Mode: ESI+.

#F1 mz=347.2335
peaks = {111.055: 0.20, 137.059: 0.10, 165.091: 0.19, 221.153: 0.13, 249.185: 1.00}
Candidate ion formulas, none certain: C20H31N2O3+ (score 0.79, explains 89%). The first would be C20H30N2O3 as [M+H]+. Under C20H31N2O3+: fragment formulas: 249.185 C16H25O2+, 165.091 C10H13O2+, 111.055 C5H7N2O+. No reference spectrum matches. Elutes at 286 s.

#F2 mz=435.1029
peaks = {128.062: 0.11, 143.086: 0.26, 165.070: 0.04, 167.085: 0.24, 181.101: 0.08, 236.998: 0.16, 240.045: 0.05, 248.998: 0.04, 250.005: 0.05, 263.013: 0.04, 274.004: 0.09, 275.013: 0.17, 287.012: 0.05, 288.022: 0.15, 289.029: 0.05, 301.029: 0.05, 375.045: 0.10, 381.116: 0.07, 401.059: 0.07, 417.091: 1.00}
Mass differences fit H2O to 417.091. Peaks explained: 417.091 C25H19Cl2N2+, 275.013 C14H9Cl2N2+, 167.085 C13H11+, 143.086 C11H11+. Ion C25H21Cl2N2O+, likely [M+H]+ of C25H20Cl2N2O; structure open. Estimated probability 0.82. Elutes at 292 s.

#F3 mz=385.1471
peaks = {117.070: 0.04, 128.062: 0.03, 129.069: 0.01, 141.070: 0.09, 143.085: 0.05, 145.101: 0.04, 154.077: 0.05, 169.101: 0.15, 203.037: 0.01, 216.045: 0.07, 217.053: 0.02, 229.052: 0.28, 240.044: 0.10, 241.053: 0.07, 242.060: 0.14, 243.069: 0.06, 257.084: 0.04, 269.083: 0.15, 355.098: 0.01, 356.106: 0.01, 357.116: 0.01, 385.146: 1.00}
Candidate ion formulas, none certain: C22H25O4S+ (score 0.88, explains 100%). Under C22H25O4S+: fragments: 269.083 C13H17O4S+, 243.069 C11H15O4S+, 241.053 C11H13O4S+, 229.052 C10H13O4S+, 169.101 C13H13+, 141.070 C11H9+. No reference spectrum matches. Elutes at 301 s.

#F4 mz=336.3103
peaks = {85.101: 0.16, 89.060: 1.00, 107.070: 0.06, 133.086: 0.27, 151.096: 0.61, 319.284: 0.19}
Mass differences fit NH3 to 319.284. Fragments: 319.284 C18H39O4+, 151.096 C6H15O4+, 107.070 C4H11O3+, 85.101 C6H13+. Likely Triethylene Glycol Monododecyl Ether, CCCCCCCCCCCCOCCOCCOCCO or a close isomer (C18H38O4, [M+NH4]+). Class: Organooxygen compounds. Estimated probability 0.72. Elutes at 310 s.
Chance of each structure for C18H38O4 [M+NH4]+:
Triethylene Glycol Monododecyl Ether, CCCCCCCCCCCCOCCOCCOCCO: 0.72
2-[2-[2-(10-methylundecoxy)ethoxy]ethoxy]ethanol, CC(C)CCCCCCCCCOCCOCCOCCO: 0.06
2-[2-[2-(3-methylundecoxy)ethoxy]ethoxy]ethanol, CCCCCCCCC(C)CCOCCOCCOCCO: 0.05
2-[2-[2-(9-methylundecoxy)ethoxy]ethoxy]ethanol, CCC(C)CCCCCCCCOCCOCCOCCO: 0.04
2-[2-[2-(5-methylundecoxy)ethoxy]ethoxy]ethanol, CCCCCCC(C)CCCCOCCOCCOCCO: 0.03
other: 0.10

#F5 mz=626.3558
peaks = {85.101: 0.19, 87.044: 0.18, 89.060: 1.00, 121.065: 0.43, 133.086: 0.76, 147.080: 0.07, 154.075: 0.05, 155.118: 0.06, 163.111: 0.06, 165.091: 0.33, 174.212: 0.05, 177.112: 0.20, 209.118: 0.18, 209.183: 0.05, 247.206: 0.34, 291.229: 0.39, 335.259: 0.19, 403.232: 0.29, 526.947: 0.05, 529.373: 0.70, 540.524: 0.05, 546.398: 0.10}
Assigned ions: 529.373 C29H53O8+, 247.206 C17H27O+, 165.091 C10H13O2+, 133.086 C6H13O3+, 121.065 C8H9O+, 89.060 C4H9O2+. Tentatively CCCCCCCCCc1ccc(OCCOCCOCCOCCOCCOCCOCCOS(=O)(=O)O)cc1 or a related isomer (C29H52O11S, [M+NH4]+). Estimated probability 0.52. Elutes at 309 s.
Chance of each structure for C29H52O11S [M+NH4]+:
CCCCCCCCCc1ccc(OCCOCCOCCOCCOCCOCCOCCOS(=O)(=O)O)cc1: 0.37
CCCCCCC(C)(C)c1ccc(OCCOCCOCCOCCOCCOCCOCCOS(=O)(=O)O)cc1 (in silico): 0.05
other: 0.58

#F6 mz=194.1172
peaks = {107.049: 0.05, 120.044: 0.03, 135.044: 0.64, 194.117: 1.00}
Mass differences fit C3H9N to 135.044. Fragment formulas: 135.044 C8H7O2+, 120.044 C7H6NO+, 107.049 C7H7O+. Tentatively (4-carboxyphenyl)methyl-trimethylazanium, C[N+](C)(C)Cc1ccc(C(=O)O)cc1 or a related isomer (C11H16NO2, [M]+). Estimated probability 0.52. Elutes at 304 s.
Chance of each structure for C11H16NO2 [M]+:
(4-carboxyphenyl)methyl-trimethylazanium, C[N+](C)(C)Cc1ccc(C(=O)O)cc1: 0.34
(3-carboxyphenyl)methyl-trimethylazanium, C[N+](C)(C)Cc1cccc(C(=O)O)c1: 0.06
other: 0.60

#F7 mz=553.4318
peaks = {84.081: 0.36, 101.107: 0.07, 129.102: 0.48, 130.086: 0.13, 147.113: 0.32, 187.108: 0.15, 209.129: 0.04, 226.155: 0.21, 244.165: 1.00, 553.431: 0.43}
Main product ions: 244.165 C11H22N3O3+, 226.155 C11H20N3O2+, 187.108 C8H15N2O3+, 147.113 C6H15N2O2+, 129.102 C6H13N2O+, 84.081 C5H10N+. Best ion formula, uncertain: C30H57N4O5+. Estimated probability 0.87. Elutes at 304 s.
Chance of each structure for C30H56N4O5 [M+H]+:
CC(C)CCCCCCCCCCC(=O)NC(C(=O)N1CCCC1C(=O)NC(CCCCN)C(=O)O)C(C)C (in silico): 0.04
CCCCCCCCCCCCCC(=O)NC(C(=O)N1CCCC1C(=O)NC(CCCCN)C(=O)O)C(C)C (in silico): 0.03
CCCCCCCCCCCCCC(=O)NC(CCC)C(=O)N1CCCC1C(=O)NC(CCCCN)C(=O)O (in silico): 0.03
other: 0.90

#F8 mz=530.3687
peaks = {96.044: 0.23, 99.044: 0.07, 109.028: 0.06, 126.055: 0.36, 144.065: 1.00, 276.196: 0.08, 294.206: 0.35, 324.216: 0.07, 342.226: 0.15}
Main product ions: 294.206 C17H28NO3+, 144.065 C6H10NO3+, 126.055 C6H8NO2+, 96.044 C5H6NO+. Best ion formula, uncertain: C28H52NO8+. Estimated probability 0.51. Elutes at 290 s.

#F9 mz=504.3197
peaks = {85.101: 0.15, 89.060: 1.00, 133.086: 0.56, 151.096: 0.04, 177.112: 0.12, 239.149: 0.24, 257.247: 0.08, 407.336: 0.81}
Assigned ions: 407.336 C22H47O6+, 239.149 C10H23O6+, 177.112 C8H17O4+, 133.086 C6H13O3+, 89.060 C4H9O2+, 85.101 C6H13+. Likely C12-alkyl-5-ethoxy-sulfate, CCCCCCCCCCCCOCCOCCOCCOCCOCCOS(=O)(=O)O or a close isomer (C22H46O9S, [M+NH4]+). Class: Organic sulfuric acids and derivatives. Estimated probability 0.74. Elutes at 312 s.
Chance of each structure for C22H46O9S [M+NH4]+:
C12-alkyl-5-ethoxy-sulfate, CCCCCCCCCCCCOCCOCCOCCOCCOCCOS(=O)(=O)O: 0.74
other: 0.26

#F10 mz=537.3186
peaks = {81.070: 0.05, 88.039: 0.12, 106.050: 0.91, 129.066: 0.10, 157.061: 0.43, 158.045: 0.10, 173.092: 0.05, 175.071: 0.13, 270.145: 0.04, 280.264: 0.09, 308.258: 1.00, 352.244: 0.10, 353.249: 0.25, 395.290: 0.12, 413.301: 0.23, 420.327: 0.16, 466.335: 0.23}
Low-mass fragments fit 173.092 C7H13N2O3+, 157.061 C6H9N2O3+, 129.066 C5H9N2O2+, 106.050 C3H8NO3+, 88.039 C3H6NO2+. Candidate ion formulas, none certain: C28H45N2O8+ (score 0.09, explains 89%). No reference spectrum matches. Elutes at 302 s.

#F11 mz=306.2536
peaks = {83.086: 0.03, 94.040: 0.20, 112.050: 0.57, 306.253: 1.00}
Candidate ion formulas, none certain: C18H32N3O+ (score 0.88, explains 82%). The first would be C18H31N3O as [M+H]+. Under C18H32N3O+: main product ions: 112.050 C4H6N3O+, 94.040 C4H4N3+, 83.086 C6H11+. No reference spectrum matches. Elutes at 290 s.

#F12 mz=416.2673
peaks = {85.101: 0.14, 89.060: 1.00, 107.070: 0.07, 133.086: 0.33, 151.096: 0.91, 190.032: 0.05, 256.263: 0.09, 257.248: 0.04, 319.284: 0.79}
Fragment formulas: 319.284 C18H39O4+, 151.096 C6H15O4+, 133.086 C6H13O3+, 89.060 C4H9O2+. Tentatively 2-[2-(2-dodecoxyethoxy)ethoxy]ethyl hydrogen sulfate, CCCCCCCCCCCCOCCOCCOCCOS(=O)(=O)O or a related isomer (C18H38O7S, [M+NH4]+). Class: Organic sulfuric acids and derivatives. Estimated probability 0.70. Elutes at 310 s.
Chance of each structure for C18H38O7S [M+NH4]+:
2-[2-(2-dodecoxyethoxy)ethoxy]ethyl hydrogen sulfate, CCCCCCCCCCCCOCCOCCOCCOS(=O)(=O)O: 0.70
other: 0.30

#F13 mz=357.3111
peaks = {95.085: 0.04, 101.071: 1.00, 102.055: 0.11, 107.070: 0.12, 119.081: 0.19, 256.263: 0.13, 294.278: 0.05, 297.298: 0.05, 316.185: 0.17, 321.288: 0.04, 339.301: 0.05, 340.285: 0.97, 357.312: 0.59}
Mass differences fit NH3 to 340.285. Assigned ions: 340.285 C20H38NO3+, 119.081 C4H11N2O2+, 101.071 C4H9N2O+. Likely 4-amino-2-(hexadecanoylamino)butanoic acid, CCCCCCCCCCCCCCCC(=O)NC(CCN)C(=O)O or a close isomer (C20H40N2O3, [M+H]+). Class: Carboxylic acids and derivatives. Estimated probability 0.80. Elutes at 305 s.
Chance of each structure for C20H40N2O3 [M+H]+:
4-amino-2-(hexadecanoylamino)butanoic acid, CCCCCCCCCCCCCCCC(=O)NC(CCN)C(=O)O: 0.80
other: 0.20

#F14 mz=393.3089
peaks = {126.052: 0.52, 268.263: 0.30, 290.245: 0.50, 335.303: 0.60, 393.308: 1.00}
Peaks explained: 335.303 C19H40N2NaO+, 126.052 C4H9NNaO2+. Likely Myristamidopropyl betaine, CCCCCCCCCCCCCC(=O)NCCC[N+](C)(C)CC(=O)[O-] or a close isomer (C21H42N2O3, [M+Na]+). Class: Carboxylic acids and derivatives. Estimated probability 0.74. Elutes at 288 s.
Chance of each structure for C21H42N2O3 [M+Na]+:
Myristamidopropyl betaine, CCCCCCCCCCCCCC(=O)NCCC[N+](C)(C)CC(=O)[O-]: 0.74
other: 0.26

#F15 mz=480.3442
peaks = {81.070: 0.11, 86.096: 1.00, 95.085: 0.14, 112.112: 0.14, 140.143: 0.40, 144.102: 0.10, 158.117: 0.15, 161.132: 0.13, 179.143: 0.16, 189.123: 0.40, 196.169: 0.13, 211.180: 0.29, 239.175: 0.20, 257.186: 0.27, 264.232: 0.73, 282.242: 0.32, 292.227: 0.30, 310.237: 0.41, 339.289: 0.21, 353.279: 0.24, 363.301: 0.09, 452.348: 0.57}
Mass differences fit CO to 452.348. Low-mass fragments fit 161.132 C12H17+, 140.143 C9H18N+, 112.112 C7H14N+, 95.085 C7H11+, 86.096 C5H12N+, 81.070 C6H9+. Possible markers: 86.096 (leucine or isoleucine immonium). Candidate ion formulas, none certain: C26H46N3O5+ (score 0.11, explains 100%). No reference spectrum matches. Elutes at 311 s.

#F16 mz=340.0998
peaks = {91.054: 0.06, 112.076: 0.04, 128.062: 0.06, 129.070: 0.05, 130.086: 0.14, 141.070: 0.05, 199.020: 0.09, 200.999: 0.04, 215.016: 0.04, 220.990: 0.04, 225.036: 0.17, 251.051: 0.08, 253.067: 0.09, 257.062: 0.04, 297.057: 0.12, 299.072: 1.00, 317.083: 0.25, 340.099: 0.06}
Probably not a sample metabolite as such: iron adduct ion, FeC18H22NO2+. Estimated probability 0.67. Elutes at 307 s.

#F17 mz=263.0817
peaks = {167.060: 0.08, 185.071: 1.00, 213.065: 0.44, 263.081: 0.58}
Fragments: 213.065 C12H9N2O2+, 167.060 C11H7N2+. The ion is C16H11N2O2+. Elutes at 296 s.

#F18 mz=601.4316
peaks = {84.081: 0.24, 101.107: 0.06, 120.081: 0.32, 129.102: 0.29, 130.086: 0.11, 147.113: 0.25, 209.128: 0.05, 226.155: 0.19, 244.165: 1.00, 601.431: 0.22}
Peaks explained: 244.165 C11H22N3O3+, 226.155 C11H20N3O2+, 147.113 C6H15N2O2+, 129.102 C6H13N2O+, 120.081 C8H10N+, 84.081 C5H10N+. Best ion formula, uncertain: C34H57N4O5+. Estimated probability 0.71. Elutes at 303 s.

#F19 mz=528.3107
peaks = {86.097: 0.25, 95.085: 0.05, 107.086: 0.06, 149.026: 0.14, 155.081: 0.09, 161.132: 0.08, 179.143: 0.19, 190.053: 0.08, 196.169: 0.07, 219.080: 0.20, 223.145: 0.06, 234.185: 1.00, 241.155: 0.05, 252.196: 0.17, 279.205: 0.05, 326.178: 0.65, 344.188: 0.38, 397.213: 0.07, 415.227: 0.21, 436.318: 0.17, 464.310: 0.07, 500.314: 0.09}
Low-mass fragments fit 161.132 C12H17+, 155.081 C7H11N2O2+, 107.086 C8H11+, 95.085 C7H11+, 86.097 C5H12N+. Possible markers: 86.097 (leucine or isoleucine immonium). Candidate ion formulas, none certain: C26H46N3O6S+ (score 0.15, explains 97%). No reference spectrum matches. Elutes at 274 s.

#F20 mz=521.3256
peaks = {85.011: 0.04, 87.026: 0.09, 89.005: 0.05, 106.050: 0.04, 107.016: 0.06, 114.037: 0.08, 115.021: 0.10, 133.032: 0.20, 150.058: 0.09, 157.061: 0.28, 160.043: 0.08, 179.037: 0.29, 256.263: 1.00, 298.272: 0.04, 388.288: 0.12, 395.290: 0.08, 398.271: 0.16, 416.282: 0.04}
Main product ions: 398.271 C22H40NO3S+, 388.288 C21H42NO3S+, 256.263 C16H34NO+, 179.037 C6H11O4S+, 157.061 C6H9N2O3+, 133.032 C5H9O2S+. Ion C25H49N2O7S+, likely [M+H]+ of C25H48N2O7S; structure open. Estimated probability 0.88. Elutes at 311 s.
Chance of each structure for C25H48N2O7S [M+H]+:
CCCCCCCCCCCCCCCC(=O)NC(CSCC(O)CO)C(=O)NC(CO)C(=O)O: 0.48
CCCCCCCCCCCCCCCC(=O)OC(CO)CSCC(N)C(=O)NC(CO)C(=O)O: 0.07
CCCCCCCCCCCCCCCC(=O)OCC(O)CSCC(N)C(=O)NC(CO)C(=O)O: 0.06
other: 0.39

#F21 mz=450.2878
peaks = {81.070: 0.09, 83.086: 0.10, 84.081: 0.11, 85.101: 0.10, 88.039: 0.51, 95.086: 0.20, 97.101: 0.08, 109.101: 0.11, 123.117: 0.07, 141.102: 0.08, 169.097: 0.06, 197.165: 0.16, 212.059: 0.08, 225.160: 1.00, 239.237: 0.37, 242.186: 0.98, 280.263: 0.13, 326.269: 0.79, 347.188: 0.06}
Low-mass fragments fit 109.101 C8H13+, 97.101 C7H13+, 95.086 C7H11+, 88.039 C3H6NO2+, 85.101 C6H13+, 84.081 C5H10N+, 83.086 C6H11+, 81.070 C6H9+. Formula: undetermined. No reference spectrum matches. Elutes at 308 s.

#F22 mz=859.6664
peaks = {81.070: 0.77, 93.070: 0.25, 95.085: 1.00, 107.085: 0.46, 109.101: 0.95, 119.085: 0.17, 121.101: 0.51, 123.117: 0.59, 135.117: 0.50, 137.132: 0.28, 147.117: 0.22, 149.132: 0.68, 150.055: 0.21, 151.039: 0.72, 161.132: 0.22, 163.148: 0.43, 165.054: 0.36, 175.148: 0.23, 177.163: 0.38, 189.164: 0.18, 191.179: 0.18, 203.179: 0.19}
Low-mass fragments fit 149.132 C11H17+, 135.117 C10H15+, 123.117 C9H15+, 121.101 C9H13+, 109.101 C8H13+, 107.085 C8H11+, 95.085 C7H11+, 81.070 C6H9+. Formula: undetermined. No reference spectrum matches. Elutes at 312 s.

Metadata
Organism or sample type: Pseudomonas
Instrument: Q Exactive
Title: Fractions Pseudomonas
